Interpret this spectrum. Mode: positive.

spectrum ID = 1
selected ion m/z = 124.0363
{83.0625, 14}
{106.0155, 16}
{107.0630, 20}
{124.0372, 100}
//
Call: Ion formula probably C4H7NNaO2+. This scan alone may not settle the call. Eluted at 7.9 min.

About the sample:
Organism: Homo sapiens
MS platform: maXis
Sample: extract: methanol-water (1:1); material: feces; method: reverse phase C18, ESI positive, maXis II; clinical group: liver cirrhosis
Study: twin study
Accession: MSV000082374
